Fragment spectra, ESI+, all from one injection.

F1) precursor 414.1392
strong (>30%): 379.1397 379.1020 [C18H19O9+ loss of H2O + NH3] 361.1286 333.1336 315.1226 397.1044 333.0964 [C17H17O7+ loss of CH7NO3] 397.1591 361.0911 [C18H17O8+ loss of 2 H2O + NH3] 343.1174 351.1068 [C17H19O8+ loss of CH5NO2] 396.1229 297.1122 287.1274 [C17H19O4+] 378.1165 351.1455
medium (5-30%): 287.0914 [C16H15O5+] 269.1166 [C17H17O3+] 273.1125 [C16H17O4+] 315.0859 [C17H15O6+ loss of CH9NO4] 243.1016 [C15H15O3+] 227.1056 215.1064 [C14H15O2+] 350.1254 269.0808 [C16H13O4+] 241.1226 [C16H17O2+] 245.1171 [C15H17O3+] 332.1153 289.1063 [C16H17O5+] 271.1329 [C17H19O3+] 259.0971 [C15H15O4+] 301.1070 [C17H17O5+] 173.0962 [C12H13O+] 101.0598 [C5H9O2+] 319.1181 [C17H19O6+ loss of CH5NO4] 271.0970 [C16H15O4+]
Annotation: Ion C18H24NO10+, likely [M+NH4]+ of C18H20O10; structure open. RT 3.4 min.

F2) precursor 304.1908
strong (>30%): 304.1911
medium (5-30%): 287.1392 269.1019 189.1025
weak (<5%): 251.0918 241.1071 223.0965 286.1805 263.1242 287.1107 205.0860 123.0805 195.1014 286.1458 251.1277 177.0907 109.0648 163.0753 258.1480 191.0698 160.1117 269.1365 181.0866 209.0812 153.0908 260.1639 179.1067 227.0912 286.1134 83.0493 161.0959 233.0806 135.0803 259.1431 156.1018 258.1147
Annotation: Ion formula probably C18H26NO3+. RT 3.6 min.

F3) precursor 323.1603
strong (>30%): 323.1619 [C16H23N2O5+ precursor]
medium (5-30%): 305.1490 [C16H21N2O4+ loss of H2O] 273.1235 [C15H17N2O3+ loss of CH6O2] 305.1118 291.1340 [C15H19N2O4+ loss of CH4O] 277.1141 259.1001 287.1361 306.1349
weak (<5%): 189.0899 287.0992 173.0966 [C12H13O+] 306.0974 231.1024 [C14H15O3+ loss of C2H8N2O2] 124.0756 [C7H10NO+] 234.1135 [C13H16NO3+ loss of C3H7NO2] 291.0991 145.1013 [C11H13+] 217.0861 [C13H13O3+] 259.1357 109.0647 [C7H9O+] 277.1529 203.1046 185.0955 [C13H13O+] 260.0923 [C14H14NO4+ loss of C2H9NO] 278.1022 [C14H16NO5+ loss of C2H7N] 216.1028 [C13H14NO2+] 159.0808 [C11H11O+] 157.1011 [C12H13+] 213.0880 [C9H13N2O4+] 147.0804 [C10H11O+] 161.0960 [C11H13O+] 175.0751 [C11H11O2+] 143.0856 [C11H11+] 261.1594 [C15H21N2O2+ loss of CH2O3] 188.1072 [C12H14NO+]
Annotation: Ion formula probably C16H23N2O5+. RT 3.3 min.

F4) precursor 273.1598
strong (>30%): 273.1605 [C16H21N2O2+ precursor] 255.1491 [C16H19N2O+ loss of H2O]
medium (5-30%): 240.1260 [C15H16N2O+•] 226.1102 [C14H14N2O+•] 255.1130 209.0809 167.0702 245.1299 227.1167 163.0754 [C10H11O2+]
weak (<5%): 181.0859 109.0649 [C7H9O+] 139.0758 [C8H11O2+] 165.0907 [C10H13O2+] 191.1069 [C12H15O2+ loss of C4H6N2] 191.0707 121.0647 [C8H9O+] 107.0855 [C8H11+] 227.0901 255.0830 195.0652 237.0754 93.0700 [C7H9+] 102.0551 [C4H8NO2+] 149.0598 [C9H9O2+] 123.0806 209.1174 153.0545 177.0544 135.0804 [C9H11O+] 95.0490 [C6H7O+] 149.0961 [C10H13O+] 213.0738 111.0806 [C7H11O+] 228.1023 [C14H14NO2+ loss of C2H7N] 237.1120
Annotation: Ion C16H21N2O2+, likely [M+H]+ of C16H20N2O2; structure open. RT 3.3 min.

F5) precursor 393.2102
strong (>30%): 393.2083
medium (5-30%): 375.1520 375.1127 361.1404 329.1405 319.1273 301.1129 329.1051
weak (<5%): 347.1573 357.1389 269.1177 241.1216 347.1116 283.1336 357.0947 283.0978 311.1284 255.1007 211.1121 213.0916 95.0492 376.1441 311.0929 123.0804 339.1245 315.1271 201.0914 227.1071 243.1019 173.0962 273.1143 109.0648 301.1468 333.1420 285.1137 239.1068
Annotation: Composition C16H34NaO9+; not identified further. This ion alone may not settle the call. RT 3.7 min.

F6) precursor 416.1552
strong (>30%): 381.1163 363.1073 [C18H19O8+ loss of 2 H2O + NH3] 335.1125 [C17H19O7+ loss of CH7NO3] 317.1017 [C17H17O6+ loss of CH9NO4] 353.1232 [C17H21O8+ loss of CH5NO2] 345.0967 [C18H17O7+ loss of H9NO3]
medium (5-30%): 399.1236 289.1071 [C16H17O5+] 363.1445 307.1174 [C16H19O6+] 317.1379 416.1599 [C18H26NO10+ precursor] 271.0964 [C16H15O4+] 381.1559 321.0963 [C16H17O7+ loss of C2H9NO3] 299.0912 [C17H15O5+] 243.1021 [C15H15O3+] 231.1021 [C14H15O3+] 335.1496 345.1340 275.0916 [C15H15O5+] 227.1066 [C15H15O2+] 137.0458 201.0905 [C13H13O2+] 273.1119 [C16H17O4+] 247.0950 261.1115 [C15H17O4+] 215.1068 [C14H15O2+] 299.1279 245.1170 [C15H17O3+] 109.0648 [C7H9O+] 303.0865 [C16H15O6+] 187.1115 [C13H15O+] 217.0858 [C13H13O3+] 271.1319 229.0856
Annotation: Ion C18H26NO10+, likely [M+NH4]+ of C18H22O10; structure open. RT 3.3 min.

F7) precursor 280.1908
strong (>30%): 280.1911 [C16H26NO3+ precursor] 194.1176 [C11H16NO2+ loss of C5H10O]
medium (5-30%): 262.1078 262.1443 248.0916 234.1121
weak (<5%): 176.1068 [C11H14NO+] 167.0817 262.1807 [C16H24NO2+ loss of H2O] 202.0858 262.0719 220.0967 216.1009 234.1488 [C14H20NO2+ loss of C2H6O] 220.1317 176.1433 [C12H18N+] 230.0807 244.1335 204.1025 263.1389 174.0907 180.1380 138.0551 217.0688 244.0953 216.1364 234.1859 218.1178 190.0866 249.0952 188.1072 252.1963 110.0602 206.1185 234.0765 190.1224
Annotation: Ion formula probably C16H26NO3+. RT 3.4 min.

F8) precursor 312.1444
strong (>30%): 312.1455 [C15H22NO6+ precursor] 294.1339 [C15H20NO5+ loss of H2O] 294.0977
medium (5-30%): 140.1070 [C8H14NO+] 276.1235 [C15H18NO4+ loss of 2 H2O] 266.1390 [C14H20NO4+ loss of CH2O2] 280.1182 [C14H18NO5+ loss of CH4O] 295.1212 262.1076 [C14H16NO4+ loss of CH6O2] 138.0913 [C8H12NO+] 276.0873 266.1034 [C13H16NO5+ loss of C2H6O] 248.0912 [C13H14NO4+ loss of C2H8O2] 248.1279 [C14H18NO3+ loss of CH2O2 + H2O] 220.0968 [C12H14NO3+ loss of C3H8O3] 277.1083 234.1126 [C13H16NO3+ loss of C2H6O3] 294.1706 206.1170 [C12H16NO2+] 124.0759 [C7H10NO+] 294.2065 252.1223 [C13H18NO4+ loss of C2H4O2] 231.1018 [C14H15O3+ loss of CH7NO3] 234.0766 [C12H12NO4+ loss of C3H10O2] 149.0961 [C10H13O+] 259.0960 [C15H15O4+ loss of 2 H2O + NH3] 249.1112 161.0962 [C11H13O+] 205.1224 [C13H17O2+] 159.1168 [C12H15+] 206.0797 232.0969 [C13H14NO3+ loss of C2H8O3] 203.1059 [C13H15O2+] 252.0860 [C12H14NO5+ loss of C3H8O] 202.0844 155.0334 [C7H7O4+]
Annotation: Ion C15H22NO6+, likely [M+H]+ of C15H21NO6; structure open. A better scan would help confirm this. RT 3.6 min.

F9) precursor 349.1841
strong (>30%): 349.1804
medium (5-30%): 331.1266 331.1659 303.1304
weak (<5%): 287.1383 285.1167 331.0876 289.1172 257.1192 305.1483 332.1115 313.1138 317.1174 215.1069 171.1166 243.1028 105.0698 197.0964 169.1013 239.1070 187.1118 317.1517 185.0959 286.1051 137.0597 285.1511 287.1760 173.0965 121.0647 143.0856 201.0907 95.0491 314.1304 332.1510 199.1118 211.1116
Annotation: Probably not a sample metabolite as such: calcium adduct ion, CaC14H33N2O3S+. RT 3.4 min.

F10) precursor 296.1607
strong (>30%): 296.1602 [C14H22N3O4+ precursor]
medium (5-30%): 162.1026 [C9H12N3+]
weak (<5%): 278.1029 278.1454 250.1079 [C13H16NO4+ loss of CH6N2] 232.0966 [C13H14NO3+ loss of CH8N2O] 278.1765 234.1104 279.1362 147.0791 161.0950 260.0926 84.0809 208.0959 236.0899
Annotation: Ion formula probably C14H22N3O4+. This ion alone may not settle the call. RT 3.6 min.

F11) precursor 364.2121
strong (>30%): 364.2135 [C20H30NO5+ precursor]
medium (5-30%): 332.1860 [C19H26NO4+ loss of CH4O]
weak (<5%): 124.1123 [C8H14N+] 346.1313 346.1730 346.2075 332.1306 314.1756 [C19H24NO3+ loss of CH6O2] 311.1139 347.1220 265.1077 [C14H17O5+ loss of C6H13N] 329.1180 283.1176 328.1193 300.1271 318.1724 347.1604 107.0856 [C8H11+] 109.0652 [C7H9O+] 318.1380 283.0818 346.0960 328.1925 293.1030 163.0760 181.0860 81.0702 111.0442 269.1035 318.2083 95.0493 123.0808 137.0596 147.0803 93.0702 186.1131
Annotation: Ion C20H30NO5+, likely [M+H]+ of C20H29NO5; structure open. RT 3.5 min.

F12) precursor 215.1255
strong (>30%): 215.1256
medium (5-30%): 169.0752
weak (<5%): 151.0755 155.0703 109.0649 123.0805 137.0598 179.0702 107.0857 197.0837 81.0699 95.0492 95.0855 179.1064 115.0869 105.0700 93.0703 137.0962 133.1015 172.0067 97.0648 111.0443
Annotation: Composition C9H20NaO4+; not identified further. This ion alone may not settle the call. RT 3.3 min.

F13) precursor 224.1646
strong (>30%): 224.1646 [C13H22NO2+ precursor]
medium (5-30%): 123.1168 [C9H15+] 206.1175 81.0701 [C6H9+] 164.1435 [C11H18N+ loss of C2H4O2]
weak (<5%): 178.1222 [C11H16NO+ loss of C2H6O] 206.0824 131.0702 192.1017 95.0857 [C7H11+] 116.0708 [C5H10NO2+] 178.0854 164.1062 [C10H14NO+ loss of C3H8O] 164.0701 147.1171 [C11H15+ loss of C2H7NO2] 180.1747 [C12H22N+ loss of CO2] 162.1275 [C11H16N+ loss of C2H6O2] 84.0810 [C5H10N+] 162.0911 [C10H12NO+ loss of C3H10O] 206.1555 150.0909 [C9H12NO+ loss of C4H10O] 206.0644 107.0855 [C8H11+] 136.0754 [C8H10NO+ loss of C5H12O] 101.0596 [C5H9O2+] 196.0967 119.0854 [C9H11+]
Annotation: Ion formula probably C13H22NO2+. RT 3.5 min.

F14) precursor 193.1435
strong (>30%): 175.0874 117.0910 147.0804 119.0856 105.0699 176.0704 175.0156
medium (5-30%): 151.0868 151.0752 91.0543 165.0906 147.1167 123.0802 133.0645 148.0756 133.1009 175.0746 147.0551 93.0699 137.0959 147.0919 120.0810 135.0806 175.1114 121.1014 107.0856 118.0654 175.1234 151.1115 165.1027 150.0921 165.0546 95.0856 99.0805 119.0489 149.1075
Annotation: Fragments with one fitting formula: 149.1075 C9H13N2+, 147.0919 C9H11N2+, 120.0810 C8H10N+, 118.0654 C8H8N+, 117.0910 C6H13O2+. RT 3.5 min.

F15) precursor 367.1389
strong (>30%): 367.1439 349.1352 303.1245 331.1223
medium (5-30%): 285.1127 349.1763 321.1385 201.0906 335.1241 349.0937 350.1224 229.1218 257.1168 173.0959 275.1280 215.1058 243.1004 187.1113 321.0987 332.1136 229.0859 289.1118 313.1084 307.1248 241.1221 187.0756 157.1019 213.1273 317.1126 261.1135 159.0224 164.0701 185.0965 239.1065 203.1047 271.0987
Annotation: Composition C18H23O8+; not identified further. A better scan would help confirm this. RT 3.5 min.

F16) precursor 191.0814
strong (>30%): 191.0815 [C10H11N2O2+ precursor] 147.0553 [C8H7N2O+ loss of C2H4O]
medium (5-30%): 173.0710 [C10H9N2O+ loss of H2O]
Annotation: Ion formula probably C10H11N2O2+. RT 3.6 min.

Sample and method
Source given for the study: environmental samples
MS platform: Q Exactive
Study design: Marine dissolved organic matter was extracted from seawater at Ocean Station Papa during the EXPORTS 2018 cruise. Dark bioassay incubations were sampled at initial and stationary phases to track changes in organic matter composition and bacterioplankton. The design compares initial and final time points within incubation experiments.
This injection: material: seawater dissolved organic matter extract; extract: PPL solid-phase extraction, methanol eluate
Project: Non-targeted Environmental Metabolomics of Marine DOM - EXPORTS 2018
